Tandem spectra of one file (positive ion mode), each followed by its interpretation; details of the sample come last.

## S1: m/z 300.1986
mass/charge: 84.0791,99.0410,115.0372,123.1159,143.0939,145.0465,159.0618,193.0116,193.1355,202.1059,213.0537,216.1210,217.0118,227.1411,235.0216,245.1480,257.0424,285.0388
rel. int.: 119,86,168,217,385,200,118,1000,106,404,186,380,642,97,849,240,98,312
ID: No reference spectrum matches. No confident formula. Fragments with one fitting formula: 123.1159 C9H15+. Retention time: 154 s.

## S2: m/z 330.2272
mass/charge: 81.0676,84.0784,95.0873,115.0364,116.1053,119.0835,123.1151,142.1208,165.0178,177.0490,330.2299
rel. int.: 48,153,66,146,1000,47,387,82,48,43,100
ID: C17H32NO5+; most likely C17H31NO5 as [M+H]+. No structure assigned. This scan alone may not settle the call. Retention time: 156 s.
Peak formulas, by exact mass: 116.1053: C6H14NO+; 119.0835: C9H11+; 123.1151: C9H15+; 142.1208: C8H16NO+
Possible structures for C17H31NO5 [M+H]+ (probability): CCOC(=O)CCC(=O)OC1CC(C)(C)N(CCO)C(C)(C)C1 (in silico) (16%); CCOC(=O)CCC(=O)OC(C)N1C(C)(C)CC(O)CC1(C)C (3%); other (81%)

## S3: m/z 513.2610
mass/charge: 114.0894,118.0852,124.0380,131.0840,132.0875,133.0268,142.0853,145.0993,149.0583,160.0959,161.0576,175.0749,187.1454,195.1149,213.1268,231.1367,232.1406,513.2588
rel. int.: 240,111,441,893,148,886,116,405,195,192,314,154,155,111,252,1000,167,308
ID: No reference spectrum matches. No confident formula. Fragments with one fitting formula: 160.0959 C7H14NO3+, 145.0993 C11H13+, 142.0853 C7H12NO2+, 131.0840 C10H11+, 124.0380 C6H6NO2+, 118.0852 C5H12NO2+. Retention time: 191 s.

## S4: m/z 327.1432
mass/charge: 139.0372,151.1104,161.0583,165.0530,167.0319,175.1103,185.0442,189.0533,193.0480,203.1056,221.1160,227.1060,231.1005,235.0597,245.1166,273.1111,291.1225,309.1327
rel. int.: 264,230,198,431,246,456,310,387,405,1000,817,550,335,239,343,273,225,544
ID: Ion formula probably C16H23O7+. Retention time: 204 s.
Peak formulas, by exact mass: 139.0372: C7H7O3+; 151.1104: C10H15O+; 161.0583: C10H9O2+; 165.0530: C9H9O3+; 167.0319: C8H7O4+; 175.1103: C12H15O+; 193.0480: C10H9O4+; 203.1056: C13H15O2+; 221.1160: C13H17O3+; 231.1005: C14H15O3+

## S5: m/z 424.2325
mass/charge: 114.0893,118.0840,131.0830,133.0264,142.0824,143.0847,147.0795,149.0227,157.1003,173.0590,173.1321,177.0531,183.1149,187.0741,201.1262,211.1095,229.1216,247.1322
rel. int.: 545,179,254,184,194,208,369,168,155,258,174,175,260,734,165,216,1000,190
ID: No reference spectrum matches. No confident formula. Fragments with one fitting formula: 157.1003 C12H13+, 143.0847 C11H11+. Retention time: 217 s.

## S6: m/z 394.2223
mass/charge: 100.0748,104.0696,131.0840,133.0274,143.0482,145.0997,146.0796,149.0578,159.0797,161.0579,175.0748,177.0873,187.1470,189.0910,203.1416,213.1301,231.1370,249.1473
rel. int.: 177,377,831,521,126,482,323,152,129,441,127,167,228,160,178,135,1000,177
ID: C21H32NO6+; most likely C21H31NO6 as [M+H]+. No structure assigned. Retention time: 222 s.
Peak formulas, by exact mass: 100.0748: C5H10NO+; 104.0696: C4H10NO2+; 131.0840: C10H11+; 133.0274: C8H5O2+; 143.0482: C10H7O+; 145.0997: C11H13+; 146.0796: C6H12NO3+; 149.0578: C9H9O2+; 159.0797: C11H11O+; 161.0579: C10H9O2+; 187.1470: C14H19+; 203.1416: C14H19O+; 249.1473: C15H21O3+

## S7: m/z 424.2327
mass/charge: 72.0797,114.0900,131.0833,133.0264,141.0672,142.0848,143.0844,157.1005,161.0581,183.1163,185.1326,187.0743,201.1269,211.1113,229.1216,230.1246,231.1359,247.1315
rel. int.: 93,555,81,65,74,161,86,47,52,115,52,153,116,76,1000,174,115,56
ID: C22H34NO7+; most likely C22H33NO7 as [M+H]+. No structure assigned. Retention time: 224 s.

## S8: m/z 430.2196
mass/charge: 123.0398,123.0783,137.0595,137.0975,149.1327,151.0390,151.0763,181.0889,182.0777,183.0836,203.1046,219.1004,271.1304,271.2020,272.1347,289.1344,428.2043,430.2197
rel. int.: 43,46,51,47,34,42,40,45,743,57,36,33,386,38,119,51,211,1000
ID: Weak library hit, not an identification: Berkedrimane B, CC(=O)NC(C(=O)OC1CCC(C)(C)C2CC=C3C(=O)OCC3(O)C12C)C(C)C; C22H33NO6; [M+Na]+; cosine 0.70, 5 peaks. No confident formula. Retention time: 236 s.

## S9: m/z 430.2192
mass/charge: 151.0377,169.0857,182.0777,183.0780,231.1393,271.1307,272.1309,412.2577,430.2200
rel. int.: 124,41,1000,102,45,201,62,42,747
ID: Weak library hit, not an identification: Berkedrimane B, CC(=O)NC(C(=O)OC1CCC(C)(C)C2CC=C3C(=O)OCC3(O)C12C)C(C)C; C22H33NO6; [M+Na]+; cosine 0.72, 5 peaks. No confident formula. Retention time: 249 s.

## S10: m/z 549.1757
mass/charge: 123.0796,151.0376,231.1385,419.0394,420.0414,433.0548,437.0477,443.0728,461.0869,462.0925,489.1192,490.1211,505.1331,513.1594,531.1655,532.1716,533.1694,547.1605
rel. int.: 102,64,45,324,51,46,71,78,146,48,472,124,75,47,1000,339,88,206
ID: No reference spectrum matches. Ranked ion formulas (unconfirmed): C21H34NaO15+ 0.57. The first would be C21H34O15 as [M+Na]+. Under C21H34NaO15+: fragment formulas: 531.1655 C21H32NaO14+, 489.1192 C18H26NaO14+, 461.0869 C16H22NaO14+, 437.0477 C13H18NaO15+, 433.0548 C14H18NaO14+, 419.0394 C13H16NaO14+, 151.0376 C8H7O3+, 123.0796 C8H11O+. Retention time: 263 s.

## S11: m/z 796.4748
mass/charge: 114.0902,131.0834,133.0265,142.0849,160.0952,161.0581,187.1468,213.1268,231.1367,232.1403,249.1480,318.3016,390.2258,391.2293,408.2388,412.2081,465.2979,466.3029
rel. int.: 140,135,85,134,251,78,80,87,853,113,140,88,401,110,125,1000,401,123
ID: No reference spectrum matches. No confident formula. Fragments with one fitting formula: 160.0952 C7H14NO3+, 142.0849 C7H12NO2+, 114.0902 C6H12NO+. Retention time: 267 s.

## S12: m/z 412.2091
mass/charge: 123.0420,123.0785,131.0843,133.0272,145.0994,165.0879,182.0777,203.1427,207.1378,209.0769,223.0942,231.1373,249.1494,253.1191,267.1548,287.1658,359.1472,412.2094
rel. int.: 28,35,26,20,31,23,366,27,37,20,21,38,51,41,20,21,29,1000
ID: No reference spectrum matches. No confident formula. Fragments with one fitting formula: 145.0994 C11H13+, 131.0843 C10H11+. Retention time: 268 s.

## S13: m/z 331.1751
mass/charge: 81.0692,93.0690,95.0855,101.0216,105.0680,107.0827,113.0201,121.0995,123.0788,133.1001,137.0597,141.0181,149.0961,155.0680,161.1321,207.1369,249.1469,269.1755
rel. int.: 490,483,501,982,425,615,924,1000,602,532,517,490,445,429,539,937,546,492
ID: Ion formula probably C16H27O7+. This spectrum alone may not be enough to confirm it. Retention time: 271 s.
Peak formulas, by exact mass: 81.0692: C6H9+; 93.0690: C7H9+; 95.0855: C7H11+; 101.0216: C4H5O3+; 105.0680: C8H9+; 121.0995: C9H13+; 123.0788: C8H11O+; 133.1001: C10H13+; 155.0680: C8H11O3+; 207.1369: C13H19O2+; 249.1469: C15H21O3+

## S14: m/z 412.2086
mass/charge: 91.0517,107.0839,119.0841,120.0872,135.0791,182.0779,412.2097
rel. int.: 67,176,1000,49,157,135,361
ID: C22H31NNaO5+; most likely C22H31NO5 as [M+Na]+. No structure assigned. This scan alone may not settle the call. Retention time: 272 s.
Peak formulas, by exact mass: 107.0839: C8H11+; 119.0841: C9H11+; 135.0791: C9H11O+; 182.0779: C7H13NNaO3+; 412.2097: C22H31NNaO5+ (precursor)
Possible structures for C22H31NO5 [M+Na]+ (probability): Purpuride C, CC(=O)NC(C(=O)OC1CCC(C)(C)C2CC=C3C(=O)OC=C3C12C)C(C)C (27%); other (73%)

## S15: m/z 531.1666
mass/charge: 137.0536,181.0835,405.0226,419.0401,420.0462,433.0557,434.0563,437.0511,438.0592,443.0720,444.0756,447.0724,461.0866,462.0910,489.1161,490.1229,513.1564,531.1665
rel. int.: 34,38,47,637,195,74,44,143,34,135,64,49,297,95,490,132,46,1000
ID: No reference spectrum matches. No confident formula. Neutral losses: C3H6 to 489.1161. Retention time: 283 s.

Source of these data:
Sample origin: Tausonia pullulans
Acquired on: impact HD
Preparation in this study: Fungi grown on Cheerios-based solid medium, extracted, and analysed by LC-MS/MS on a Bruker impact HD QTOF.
Material: fungal culture extract
Medium: Cheerios-based medium
Dataset: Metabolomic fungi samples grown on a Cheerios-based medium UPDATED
Keywords: Metabolomic, fungi, Microbes, Cheerios
